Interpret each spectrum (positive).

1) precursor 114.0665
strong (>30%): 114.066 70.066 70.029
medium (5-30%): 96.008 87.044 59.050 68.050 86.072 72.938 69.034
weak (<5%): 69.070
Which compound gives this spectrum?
Tentative composition C4H8N3O+. Retention 0.7 min.

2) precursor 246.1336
strong (>30%): 246.133 [C11H20NO5+ (precursor)] 86.097 [C5H12N+] 84.081 [C5H10N+] 113.035 143.118 228.122 [C11H18NO4+ (H2O lost)] 72.081 [C4H10N+]
medium (5-30%): 91.055 [C7H7+] 84.045 [C4H6NO+] 67.055 [C5H7+] 70.066 [C4H8N+] 93.070 [C7H9+] 81.070 [C6H9+] 95.086 [C7H11+] 230.138 79.055 [C6H7+] 98.097 [C6H12N+] 132.102 [C6H14NO2+] 85.029 [C4H5O2+] 69.070 [C5H9+] 188.925 105.070 [C8H9+] 119.085 [C9H11+] 142.032 156.102 [C8H14NO2+ (C3H6O3 lost)] 121.101 [C9H13+] 56.965 172.952
Identity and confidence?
Likely formula C11H19NO5 ([M+H]+, ion C11H20NO5+). Class: Carboxylic acids and derivatives. This scan alone may not settle the call. Confidence 0.74. Retention 0.7 min.

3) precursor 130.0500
strong (>30%): 84.045 [C4H6NO+ (CH2O2 lost)] 86.097 90.055
medium (5-30%): 130.050 [C5H8NO3+ (precursor)] 84.081 82.066 128.070 69.070
weak (<5%): 85.048 103.054
What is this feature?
Likely Pyroglutamic acid, O=C1CCC(C(=O)O)N1 or a close isomer (C5H7NO3, [M+H]+). Class: Carboxylic acids and derivatives. Confidence 0.75. Retention 0.7 min.
Possible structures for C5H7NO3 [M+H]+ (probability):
0.38 Pyroglutamic acid, O=C1CCC(C(=O)O)N1
0.03 4-hydroxy-2,3-dihydro-1H-pyrrole-2-carboxylic acid, O=C(O)C1CC(O)=CN1
0.59 not listed

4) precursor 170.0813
strong (>30%): 170.081 [C8H12NO3+ (precursor)] 72.045 [C3H6NO+ (C5H6O2 lost)] 120.081 168.102 89.071 152.070 [C8H10NO2+ (H2O lost)] 122.088 70.066 [C4H8N+] 124.076 [C7H10NO+ (CH2O2 lost)] 126.091 [C7H12NO+ (CO2 lost)] 126.055 [C6H8NO2+ (C2H4O lost)] 55.055 [C4H7+] 128.951 110.060 [C6H8NO+ (C2H4O2 lost)] 84.045 [C4H6NO+ (C4H6O2 lost)] 121.084 93.058 [C6H7N+•] 56.965 67.055 [C5H7+] 98.060 [C5H8NO+ (C3H4O2 lost)] 148.977 81.070 [C6H9+ (C2H3NO3 lost)]
medium (5-30%): 142.086 [C7H12NO2+ (CO lost)] 83.086 [C6H11+ (C2HNO3 lost)] 98.985 88.953 92.050 [C6H6N+ (C2H6O3 lost)] 86.097 [C5H12N+ (C3O3 lost)]
Identity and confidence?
The ion is C8H12NO3+. This scan alone may not settle the call. Confidence 0.98. Retention 0.8 min.
Possible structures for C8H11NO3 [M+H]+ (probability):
0.14 pyridoxine, Cc1ncc(CO)c(CO)c1O
0.86 not listed

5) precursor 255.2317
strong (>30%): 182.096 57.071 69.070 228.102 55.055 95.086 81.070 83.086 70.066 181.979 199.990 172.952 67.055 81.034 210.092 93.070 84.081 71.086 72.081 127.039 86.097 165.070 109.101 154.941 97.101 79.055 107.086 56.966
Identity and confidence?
Small ions: 109.101 C8H13+, 97.101 C7H13+, 95.086 C7H11+, 83.086 C6H11+, 81.070 C6H9+, 71.086 C5H11+, 69.070 C5H9+, 67.055 C5H7+, 57.071 C4H9+, 55.055 C4H7+. Retention 0.8 min.

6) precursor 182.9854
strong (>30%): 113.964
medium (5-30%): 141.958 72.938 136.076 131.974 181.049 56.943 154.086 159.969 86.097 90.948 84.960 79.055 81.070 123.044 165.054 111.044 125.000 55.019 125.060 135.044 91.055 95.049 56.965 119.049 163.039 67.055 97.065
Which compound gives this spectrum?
Probably not a sample metabolite as such: iron adduct ion, FeC5H7N2O2+. Confidence 0.76. Retention 0.8 min.

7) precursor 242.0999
strong (>30%): 242.099 [C9H17NNaO5+ (precursor)]
medium (5-30%): 240.102 70.066 [C4H8N+] 86.097 [C5H12N+] 112.051 172.952 127.050 84.045 [C4H6NO+] 84.081 [C5H10N+] 81.070 [C6H9+] 154.941 98.985 69.070 [C5H9+] 67.055 [C5H7+] 197.128 93.070 [C7H9+] 112.037 [C3H7NNaO2+] 153.053 [C6H10NaO3+ (C3H7NO2 lost)]
weak (<5%): 72.081 [C4H10N+] 224.088 95.086 [C7H11+] 55.055 [C4H7+] 81.034 [C5H5O+] 129.102 83.061 109.076 132.102 [C6H14NO2+] 57.071 [C4H9+]
Identity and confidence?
Likely formula C9H17NO5 ([M+Na]+, ion C9H17NNaO5+). Confidence 0.81. Retention 0.8 min.
Possible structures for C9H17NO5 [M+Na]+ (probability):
0.18 pantothenic acid, CC(C)(CO)C(O)C(=O)NCCC(=O)O
0.82 not listed

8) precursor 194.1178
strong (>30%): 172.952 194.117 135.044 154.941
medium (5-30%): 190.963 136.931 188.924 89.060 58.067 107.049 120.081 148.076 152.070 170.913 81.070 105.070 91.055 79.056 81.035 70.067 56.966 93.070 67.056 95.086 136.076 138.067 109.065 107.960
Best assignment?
The ion is C11H16NO2+. This scan alone may not settle the call. Retention 0.8 min.

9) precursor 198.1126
strong (>30%): 198.112 [C10H16NO3+ (precursor)] 174.985 176.981 70.066 [C4H8N+] 172.952
medium (5-30%): 182.117 84.081 [C5H10N+] 69.070 [C5H9+] 81.070 [C6H9+] 154.086 [C8H12NO2+ (C2H4O lost)] 67.055 [C5H7+] 95.086 [C7H11+] 55.055 [C4H7+] 152.071 [C8H10NO2+ (C2H6O lost)] 86.097 [C5H12N+] 71.050 [C4H7O+] 128.951 72.081 [C4H10N+] 140.070 [C7H10NO2+ (C3H6O lost)] 56.965 95.049 [C6H7O+] 126.091 [C7H12NO+ (C3H4O2 lost)] 91.054 [C7H7+] 84.045 [C4H6NO+] 98.060 [C5H8NO+] 55.935 194.991 93.070 [C7H9+]
Best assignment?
The ion is C10H16NO3+. Confidence 0.92. Retention 0.8 min.
Possible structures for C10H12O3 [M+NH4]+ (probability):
0.11 Coniferyl alcohol, COc1cc(C=CCO)ccc1O
0.89 not listed

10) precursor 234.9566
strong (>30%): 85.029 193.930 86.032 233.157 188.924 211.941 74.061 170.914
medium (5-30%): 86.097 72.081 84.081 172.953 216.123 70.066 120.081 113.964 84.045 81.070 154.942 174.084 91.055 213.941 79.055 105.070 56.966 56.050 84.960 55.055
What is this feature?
Reads as inorganic or metal-containing ion. This scan alone may not settle the call. Confidence 0.78. Retention 0.8 min.

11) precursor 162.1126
strong (>30%): 162.112 [C7H16NO3+ (precursor)] 103.039 [C4H7O3+ (C3H9N lost)] 84.960
medium (5-30%): 60.081 [C3H10N+] 139.982 84.045 [C4H6NO+ (C3H10O2 lost)] 118.065 85.029 [C4H5O2+ (C3H11NO lost)] 91.055 [C7H7+ (H9NO3 lost)] 116.071 [C5H10NO2+ (C2H6O lost)] 116.966 102.092 [C5H12NO+ (C2H4O2 lost)] 99.044 [C5H7O2+ (C2H9NO lost)] 80.946 69.034 [C4H5O+ (C3H11NO2 lost)] 117.055 [C5H9O3+ (C2H7N lost)] 79.055 [C6H7+ (CH9NO3 lost)] 105.070 69.070 [C5H9+ (C2H7NO3 lost)] 56.965 61.029 [C2H5O2+] 144.065 74.061 [C3H8NO+ (C4H8O2 lost)] 93.070 57.034 [C3H5O+] 119.068 132.081 114.091 [C6H12NO+ (CH4O2 lost)]
Identity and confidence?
Tentative composition C7H16NO3+. Class: Organonitrogen compounds. Confidence 0.84. Retention 0.8 min.

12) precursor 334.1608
strong (>30%): 112.051 [C4H6N3O+] 86.097 [C5H12N+] 152.056 [C4H10NO5+] 157.061 [C6H9N2O3+] 60.045 [C2H6NO+] 203.066 [C7H11N2O5+] 84.045 [C4H6NO+] 70.066 [C4H8N+]
medium (5-30%): 132.102 [C6H14NO2+] 72.081 [C4H10N+] 172.952 154.941 252.918 84.081 [C5H10N+] 115.050 [C4H7N2O2+] 130.050 [C5H8NO3+] 175.071 [C6H11N2O4+] 136.061 [C4H10NO4+] 95.086 [C7H11+] 87.056 [C3H7N2O+] 81.070 [C6H9+] 69.071 [C5H9+] 268.890 110.071 [C5H8N3+] 88.040 [C3H6NO2+] 85.029 [C4H5O2+] 67.055 [C5H7+] 247.128 [C10H19N2O5+ (C3H5NO2 lost)]
Best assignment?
Likely formula C13H23N3O7 ([M+H]+, ion C13H24N3O7+). Class: Polypeptides. Confidence 0.97. Retention 0.8 min.
Possible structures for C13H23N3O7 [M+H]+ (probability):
0.28 Ser-Asp-Ile, CCC(C)C(NC(=O)C(CC(=O)O)NC(=O)C(N)CO)C(=O)O
0.04 Ser-Asp-Leu, CC(C)CC(NC(=O)C(CC(=O)O)NC(=O)C(N)CO)C(=O)O
0.68 not listed

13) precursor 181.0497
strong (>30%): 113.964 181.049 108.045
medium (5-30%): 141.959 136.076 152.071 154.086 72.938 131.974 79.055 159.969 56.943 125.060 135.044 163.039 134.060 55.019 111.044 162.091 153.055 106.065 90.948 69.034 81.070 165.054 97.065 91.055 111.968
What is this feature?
Tentative composition C9H9O4+. The call may need more than this one scan. Much of the strong signal is not assigned to this ion. Retention 0.8 min.

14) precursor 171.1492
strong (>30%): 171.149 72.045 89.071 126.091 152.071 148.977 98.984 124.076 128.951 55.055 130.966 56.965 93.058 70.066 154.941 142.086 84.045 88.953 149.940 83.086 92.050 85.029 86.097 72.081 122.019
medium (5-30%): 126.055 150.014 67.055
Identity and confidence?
Likely formula C9H18N2O ([M+H]+, ion C9H19N2O+). Retention 0.8 min.

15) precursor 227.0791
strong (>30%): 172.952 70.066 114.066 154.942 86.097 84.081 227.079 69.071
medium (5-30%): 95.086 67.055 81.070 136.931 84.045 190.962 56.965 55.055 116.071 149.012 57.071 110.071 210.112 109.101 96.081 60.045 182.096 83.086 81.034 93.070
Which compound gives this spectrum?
Tentative composition C11H12N2NaO2+. The call may need more than this one scan. Retention 0.8 min.

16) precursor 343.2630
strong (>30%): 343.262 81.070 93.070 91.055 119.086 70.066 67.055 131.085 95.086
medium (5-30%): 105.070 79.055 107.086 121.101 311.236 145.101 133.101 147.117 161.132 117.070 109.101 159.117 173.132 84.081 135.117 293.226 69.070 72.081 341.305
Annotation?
Small ions: 173.132 C13H17+, 161.132 C12H17+, 159.117 C12H15+, 147.117 C11H15+, 145.101 C11H13+, 135.117 C10H15+, 133.101 C10H13+, 131.085 C10H11+, 121.101 C9H13+, 119.086 C9H11+, 117.070 C9H9+, 109.101 C8H13+, 107.086 C8H11+, 105.070 C8H9+, 95.086 C7H11+, 93.070 C7H9+, 91.055 C7H7+, 84.081 C5H10N+, 81.070 C6H9+, 79.055 C6H7+, 72.081 C4H10N+, 70.066 C4H8N+, 69.070 C5H9+, 67.055 C5H7+. Retention 0.8 min.

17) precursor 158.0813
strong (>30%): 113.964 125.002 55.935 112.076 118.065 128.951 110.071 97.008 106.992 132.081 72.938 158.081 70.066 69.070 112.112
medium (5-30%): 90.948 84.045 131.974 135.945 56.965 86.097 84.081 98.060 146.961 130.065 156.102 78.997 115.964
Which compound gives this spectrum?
Tentative composition C7H12NO3+. The call may need more than this one scan. Much of the strong signal is not assigned to this ion. Retention 0.8 min.

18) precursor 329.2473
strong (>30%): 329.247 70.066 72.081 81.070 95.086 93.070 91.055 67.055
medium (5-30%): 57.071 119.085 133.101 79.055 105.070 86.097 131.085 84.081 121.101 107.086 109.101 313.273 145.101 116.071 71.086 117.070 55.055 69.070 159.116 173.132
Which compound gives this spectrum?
Small ions: 173.132 C13H17+, 159.116 C12H15+, 145.101 C11H13+, 133.101 C10H13+, 131.085 C10H11+, 121.101 C9H13+, 119.085 C9H11+, 117.070 C9H9+, 116.071 C5H10NO2+, 109.101 C8H13+, 107.086 C8H11+, 105.070 C8H9+, 95.086 C7H11+, 93.070 C7H9+, 91.055 C7H7+, 86.097 C5H12N+, 84.081 C5H10N+, 81.070 C6H9+, 79.055 C6H7+, 72.081 C4H10N+, 71.086 C5H11+, 70.066 C4H8N+, 69.070 C5H9+, 67.055 C5H7+, 57.071 C4H9+, 55.055 C4H7+. Retention 0.8 min.

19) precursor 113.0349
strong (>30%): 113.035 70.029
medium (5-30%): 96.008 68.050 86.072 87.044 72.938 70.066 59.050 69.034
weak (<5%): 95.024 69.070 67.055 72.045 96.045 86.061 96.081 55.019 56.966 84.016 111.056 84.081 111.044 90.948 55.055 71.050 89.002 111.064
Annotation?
[M+H]+ of C4H4N2O2; best candidate, uncertain: Uracil, O=c1cc[nH]c(=O)[nH]1. Retention 0.9 min.

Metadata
Source: Mus musculus
MS platform: Q Exactive Plus
Run details: method: C8 column, positive mode, Q Exactive Plus; health: acute Chagas disease; time: 17 days after infection; strain: C3H/HeJ; treatment: infected, vehicle (water); material: oesophagus
Title: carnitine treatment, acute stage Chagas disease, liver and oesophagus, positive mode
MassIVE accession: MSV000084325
